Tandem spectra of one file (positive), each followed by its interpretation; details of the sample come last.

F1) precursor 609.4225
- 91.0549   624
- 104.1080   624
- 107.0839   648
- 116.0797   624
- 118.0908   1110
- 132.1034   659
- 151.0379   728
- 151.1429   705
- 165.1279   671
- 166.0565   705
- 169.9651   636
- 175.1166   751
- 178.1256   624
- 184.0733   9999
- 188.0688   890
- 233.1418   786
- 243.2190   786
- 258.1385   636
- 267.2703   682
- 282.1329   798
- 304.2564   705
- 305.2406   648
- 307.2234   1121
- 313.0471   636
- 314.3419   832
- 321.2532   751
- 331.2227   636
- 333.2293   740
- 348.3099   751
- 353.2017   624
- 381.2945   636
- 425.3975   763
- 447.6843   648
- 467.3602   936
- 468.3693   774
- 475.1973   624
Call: A weak lead: PC 22:1, C30H58NO8P, [M+NH4]+. A better scan would help confirm this. Elutes at 8.2 min.
Peaks: 468.3693 = C27H50NO5+ | 425.3975 = C27H53O3+ | 348.3099 = C19H42NO4+ | 331.2227 = C16H31N2O5+ | 321.2532 = C19H33N2O2+ | 314.3419 = C20H44NO+ | 307.2234 = C14H31N2O5+ | 282.1329 = C14H20NO5+ | 188.0688 = C4H15NO5P+ | 165.1279 = C11H17O+ | 104.1080 = C5H14NO+ | 91.0549 = C7H7+

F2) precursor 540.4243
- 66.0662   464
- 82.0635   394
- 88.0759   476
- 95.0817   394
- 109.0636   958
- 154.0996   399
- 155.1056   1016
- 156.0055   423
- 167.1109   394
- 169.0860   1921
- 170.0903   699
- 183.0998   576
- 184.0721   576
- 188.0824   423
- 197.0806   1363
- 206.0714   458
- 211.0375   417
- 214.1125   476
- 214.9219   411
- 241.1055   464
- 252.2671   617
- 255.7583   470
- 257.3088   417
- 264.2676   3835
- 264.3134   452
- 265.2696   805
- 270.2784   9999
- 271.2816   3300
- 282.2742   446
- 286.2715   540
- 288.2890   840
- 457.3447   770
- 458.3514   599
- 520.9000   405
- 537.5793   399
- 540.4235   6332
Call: Ion formula probably C31H58NO6+. A better scan would help confirm this. Elutes at 8.3 min.
Peaks: 540.4235 = C31H58NO6+ (precursor) | 288.2890 = C17H38NO2+ | 270.2784 = C17H36NO+ | 264.2676 = C18H34N+ | 197.0806 = C10H13O4+ | 169.0860 = C9H13O3+ | 88.0759 = C4H10NO+

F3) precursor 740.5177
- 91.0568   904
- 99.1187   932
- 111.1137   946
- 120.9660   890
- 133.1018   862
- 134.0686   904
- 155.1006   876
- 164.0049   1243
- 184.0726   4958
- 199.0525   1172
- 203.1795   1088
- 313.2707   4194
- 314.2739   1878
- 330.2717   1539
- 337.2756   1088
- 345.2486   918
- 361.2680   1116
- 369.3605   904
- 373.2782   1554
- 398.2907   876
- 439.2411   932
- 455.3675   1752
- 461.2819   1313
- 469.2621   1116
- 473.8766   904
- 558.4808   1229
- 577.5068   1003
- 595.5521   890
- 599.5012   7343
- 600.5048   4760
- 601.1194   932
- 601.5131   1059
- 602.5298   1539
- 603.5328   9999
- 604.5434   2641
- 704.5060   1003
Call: Mass differences fit C2H8NO4P to 599.5012. By mass alone: 133.1018 C10H13+. No formula scored well. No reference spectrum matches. Elutes at 8.3 min.

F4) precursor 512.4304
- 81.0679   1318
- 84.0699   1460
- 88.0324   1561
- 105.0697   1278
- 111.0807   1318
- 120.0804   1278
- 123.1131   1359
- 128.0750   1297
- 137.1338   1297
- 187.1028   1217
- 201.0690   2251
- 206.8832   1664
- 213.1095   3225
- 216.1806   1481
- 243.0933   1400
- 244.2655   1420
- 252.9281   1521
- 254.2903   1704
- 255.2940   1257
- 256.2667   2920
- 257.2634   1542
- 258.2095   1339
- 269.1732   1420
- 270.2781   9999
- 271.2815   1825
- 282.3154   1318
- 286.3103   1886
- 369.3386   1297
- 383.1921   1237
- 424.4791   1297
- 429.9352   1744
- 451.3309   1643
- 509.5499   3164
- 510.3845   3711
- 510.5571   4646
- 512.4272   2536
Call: By mass alone: 120.0804 C8H10N+, 111.0807 C7H11O+, 105.0697 C8H9+. No formula scored well. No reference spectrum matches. Elutes at 8.4 min.

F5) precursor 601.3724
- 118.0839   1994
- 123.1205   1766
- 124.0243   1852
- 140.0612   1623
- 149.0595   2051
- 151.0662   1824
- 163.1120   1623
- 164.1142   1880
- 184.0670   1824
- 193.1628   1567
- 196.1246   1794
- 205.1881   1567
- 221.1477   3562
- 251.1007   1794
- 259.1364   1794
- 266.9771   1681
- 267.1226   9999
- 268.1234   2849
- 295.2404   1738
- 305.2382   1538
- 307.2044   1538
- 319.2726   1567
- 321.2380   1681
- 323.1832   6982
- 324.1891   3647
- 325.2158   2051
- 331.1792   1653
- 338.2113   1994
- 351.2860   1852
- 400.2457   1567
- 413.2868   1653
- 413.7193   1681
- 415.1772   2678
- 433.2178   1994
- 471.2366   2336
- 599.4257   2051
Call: Ion formula probably C35H53O8+. A better scan would help confirm this. Elutes at 8.7 min.

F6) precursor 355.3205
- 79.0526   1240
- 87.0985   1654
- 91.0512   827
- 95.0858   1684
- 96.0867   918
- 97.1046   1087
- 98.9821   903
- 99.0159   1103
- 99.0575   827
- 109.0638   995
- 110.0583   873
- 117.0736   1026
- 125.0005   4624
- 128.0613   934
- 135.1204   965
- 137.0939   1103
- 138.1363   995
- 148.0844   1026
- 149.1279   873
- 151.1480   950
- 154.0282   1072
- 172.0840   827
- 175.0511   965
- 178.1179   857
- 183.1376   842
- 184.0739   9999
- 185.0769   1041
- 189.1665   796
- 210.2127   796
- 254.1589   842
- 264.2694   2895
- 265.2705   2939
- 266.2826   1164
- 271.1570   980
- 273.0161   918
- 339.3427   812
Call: By mass alone: 151.1480 C11H19+, 149.1279 C6H17N2O2+, 95.0858 C7H11+. No formula scored well. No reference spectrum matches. Elutes at 9.3 min.

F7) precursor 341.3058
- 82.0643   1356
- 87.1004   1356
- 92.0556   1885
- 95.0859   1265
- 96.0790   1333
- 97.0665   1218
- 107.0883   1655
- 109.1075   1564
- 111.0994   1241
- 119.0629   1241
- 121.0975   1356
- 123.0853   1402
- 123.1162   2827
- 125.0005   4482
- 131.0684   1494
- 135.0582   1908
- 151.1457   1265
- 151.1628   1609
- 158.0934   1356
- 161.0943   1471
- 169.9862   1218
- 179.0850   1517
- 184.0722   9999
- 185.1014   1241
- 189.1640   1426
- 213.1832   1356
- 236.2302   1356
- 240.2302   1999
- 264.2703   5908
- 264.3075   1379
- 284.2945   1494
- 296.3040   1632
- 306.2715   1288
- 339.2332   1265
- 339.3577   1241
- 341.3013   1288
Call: By mass alone: 121.0975 C4H13N2O2+, 95.0859 C7H11+. No formula scored well. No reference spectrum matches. Elutes at 9.3 min.

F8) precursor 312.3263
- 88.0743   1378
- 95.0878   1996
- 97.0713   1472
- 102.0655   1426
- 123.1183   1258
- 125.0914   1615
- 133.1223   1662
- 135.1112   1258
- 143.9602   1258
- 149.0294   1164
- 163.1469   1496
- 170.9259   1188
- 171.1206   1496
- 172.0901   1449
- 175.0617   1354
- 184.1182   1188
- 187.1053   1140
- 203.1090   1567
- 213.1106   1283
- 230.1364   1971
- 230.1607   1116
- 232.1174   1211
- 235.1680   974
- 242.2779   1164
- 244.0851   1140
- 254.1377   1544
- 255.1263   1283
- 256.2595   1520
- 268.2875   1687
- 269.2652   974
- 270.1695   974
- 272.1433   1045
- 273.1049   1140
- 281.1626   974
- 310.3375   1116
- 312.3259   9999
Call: Ion formula probably C20H42NO+. Much of the strong signal is not assigned to this ion. Elutes at 9.6 min.

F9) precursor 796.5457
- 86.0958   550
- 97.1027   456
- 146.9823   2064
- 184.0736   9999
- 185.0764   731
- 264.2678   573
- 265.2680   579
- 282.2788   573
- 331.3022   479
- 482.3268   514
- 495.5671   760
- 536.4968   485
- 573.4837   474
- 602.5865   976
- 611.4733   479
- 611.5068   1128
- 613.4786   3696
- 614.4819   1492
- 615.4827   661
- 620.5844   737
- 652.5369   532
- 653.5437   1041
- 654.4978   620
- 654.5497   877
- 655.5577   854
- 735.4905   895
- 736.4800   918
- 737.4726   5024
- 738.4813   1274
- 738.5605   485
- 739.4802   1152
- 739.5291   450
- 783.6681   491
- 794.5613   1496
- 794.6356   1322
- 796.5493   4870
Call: Ion formula probably C42H80NNaO9P+. Likely class: Glycerophospholipids. Elutes at 9.8 min.
Peaks: 796.5493 = C42H80NNaO9P+ (precursor) | 739.4802 = C38H71NNaO9P+• | 738.4813 = C39H72NaO9P+• | 737.4726 = C39H71NaO9P+ | 611.5068 = C40H67O4+ | 573.4837 = C35H66NaO4+ | 482.3268 = C23H49NO7P+ | 282.2788 = C18H36NO+ | 146.9823 = C2H5NaO4P+ | 86.0958 = C5H12N+

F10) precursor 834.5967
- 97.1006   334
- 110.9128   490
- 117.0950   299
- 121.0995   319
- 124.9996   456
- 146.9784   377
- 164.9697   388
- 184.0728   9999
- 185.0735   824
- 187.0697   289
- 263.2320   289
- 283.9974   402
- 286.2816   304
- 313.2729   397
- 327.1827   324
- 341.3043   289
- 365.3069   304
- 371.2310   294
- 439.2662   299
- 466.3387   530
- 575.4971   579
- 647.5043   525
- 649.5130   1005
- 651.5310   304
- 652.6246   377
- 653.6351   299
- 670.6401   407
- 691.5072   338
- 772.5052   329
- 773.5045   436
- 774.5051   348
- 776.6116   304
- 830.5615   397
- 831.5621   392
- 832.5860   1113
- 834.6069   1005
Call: Likely the lipid PC 40:6 (C48H84NO8P, [M+H]+). Elutes at 10.0 min.
Peaks: 834.6069 = C48H85NO8P+ (precursor) | 283.9974 = C10H7NO7P+ | 124.9996 = C2H6O4P+

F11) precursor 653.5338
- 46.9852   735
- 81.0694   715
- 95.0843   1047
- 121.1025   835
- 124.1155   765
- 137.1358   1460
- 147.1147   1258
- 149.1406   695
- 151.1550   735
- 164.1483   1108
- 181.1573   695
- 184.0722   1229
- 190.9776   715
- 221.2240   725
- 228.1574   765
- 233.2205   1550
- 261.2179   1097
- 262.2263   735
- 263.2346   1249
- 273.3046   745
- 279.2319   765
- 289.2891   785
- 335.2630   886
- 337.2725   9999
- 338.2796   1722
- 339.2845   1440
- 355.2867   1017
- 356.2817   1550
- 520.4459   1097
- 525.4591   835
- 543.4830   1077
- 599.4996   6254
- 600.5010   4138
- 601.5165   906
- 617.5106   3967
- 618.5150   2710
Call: Ion formula probably C39H73O7+. A better scan would help confirm this. Elutes at 10.0 min.

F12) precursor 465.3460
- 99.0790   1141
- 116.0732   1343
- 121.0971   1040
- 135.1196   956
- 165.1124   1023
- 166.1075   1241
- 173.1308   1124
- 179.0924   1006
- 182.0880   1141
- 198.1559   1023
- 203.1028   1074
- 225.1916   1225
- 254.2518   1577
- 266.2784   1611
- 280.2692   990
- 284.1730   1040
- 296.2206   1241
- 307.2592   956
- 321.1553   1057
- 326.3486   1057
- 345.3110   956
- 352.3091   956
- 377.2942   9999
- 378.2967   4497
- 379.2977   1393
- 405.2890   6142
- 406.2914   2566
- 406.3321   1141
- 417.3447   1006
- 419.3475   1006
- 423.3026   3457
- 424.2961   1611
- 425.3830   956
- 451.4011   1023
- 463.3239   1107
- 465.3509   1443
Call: Mass differences fit CH4S to 417.3447. By mass alone: 121.0971 C4H13N2O2+. No formula scored well. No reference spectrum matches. Elutes at 10.0 min.

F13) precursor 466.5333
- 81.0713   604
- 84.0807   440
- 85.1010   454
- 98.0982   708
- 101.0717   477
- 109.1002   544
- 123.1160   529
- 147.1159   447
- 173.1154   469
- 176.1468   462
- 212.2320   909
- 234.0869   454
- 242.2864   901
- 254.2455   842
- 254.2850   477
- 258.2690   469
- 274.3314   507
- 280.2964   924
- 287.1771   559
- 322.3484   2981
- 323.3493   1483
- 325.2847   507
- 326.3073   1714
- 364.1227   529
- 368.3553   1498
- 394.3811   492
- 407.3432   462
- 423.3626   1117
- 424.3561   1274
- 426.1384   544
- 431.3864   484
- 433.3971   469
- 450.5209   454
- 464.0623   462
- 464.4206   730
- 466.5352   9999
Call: By mass alone: 101.0717 C4H9N2O+, 85.1010 C6H13+, 84.0807 C5H10N+. No formula scored well. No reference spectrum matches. Elutes at 10.6 min.

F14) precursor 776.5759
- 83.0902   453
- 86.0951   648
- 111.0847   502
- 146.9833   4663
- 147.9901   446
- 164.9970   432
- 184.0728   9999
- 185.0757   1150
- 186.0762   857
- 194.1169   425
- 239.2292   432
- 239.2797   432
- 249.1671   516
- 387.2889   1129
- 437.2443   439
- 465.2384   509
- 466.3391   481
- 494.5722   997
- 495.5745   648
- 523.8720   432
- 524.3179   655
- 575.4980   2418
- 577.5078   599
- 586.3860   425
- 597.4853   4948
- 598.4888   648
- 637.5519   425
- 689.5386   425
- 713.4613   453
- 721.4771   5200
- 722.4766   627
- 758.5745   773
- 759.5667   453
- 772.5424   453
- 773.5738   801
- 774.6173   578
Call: C42H83NO9P+; most likely C42H82NO9P as [M+H]+. No structure assigned. Likely class: Glycerophospholipids. A better scan would help confirm this. Elutes at 10.7 min.
Peaks: 758.5745 = C42H81NO8P+ | 637.5519 = C36H78O6P+ | 597.4853 = C32H70O7P+ | 387.2889 = C25H39O3+ | 194.1169 = C11H16NO2+

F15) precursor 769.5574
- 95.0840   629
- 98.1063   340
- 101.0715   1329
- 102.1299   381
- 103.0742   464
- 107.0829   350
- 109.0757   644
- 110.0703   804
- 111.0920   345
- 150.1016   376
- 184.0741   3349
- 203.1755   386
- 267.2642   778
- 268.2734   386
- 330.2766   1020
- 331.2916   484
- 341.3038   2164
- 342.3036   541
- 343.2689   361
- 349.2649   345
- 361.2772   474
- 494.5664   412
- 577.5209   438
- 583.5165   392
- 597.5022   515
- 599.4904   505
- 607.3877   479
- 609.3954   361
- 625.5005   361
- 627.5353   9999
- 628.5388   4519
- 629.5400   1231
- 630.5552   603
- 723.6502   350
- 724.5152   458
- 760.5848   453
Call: By mass alone: 109.0757 C6H9N2+, 101.0715 C4H9N2O+. No formula scored well. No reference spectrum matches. Elutes at 11.8 min.

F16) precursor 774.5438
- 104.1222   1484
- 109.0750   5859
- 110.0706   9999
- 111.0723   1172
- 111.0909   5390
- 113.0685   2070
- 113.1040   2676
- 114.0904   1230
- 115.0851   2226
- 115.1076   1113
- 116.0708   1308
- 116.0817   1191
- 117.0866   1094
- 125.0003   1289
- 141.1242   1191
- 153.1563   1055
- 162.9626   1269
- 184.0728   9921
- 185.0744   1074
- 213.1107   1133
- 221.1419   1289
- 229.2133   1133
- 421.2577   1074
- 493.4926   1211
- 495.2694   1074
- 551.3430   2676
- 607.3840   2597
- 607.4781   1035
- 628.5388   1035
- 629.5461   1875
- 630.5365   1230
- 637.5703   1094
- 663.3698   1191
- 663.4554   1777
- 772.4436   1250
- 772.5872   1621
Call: Ion formula probably C45H77NO7P+. Much of the strong signal is not assigned to this ion. Elutes at 11.9 min.

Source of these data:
Study organism: Homo sapiens
Instrument: maXis
Food sample: FF10
Material: fermented food
Dataset: CF Sputum vs. Food
Accession: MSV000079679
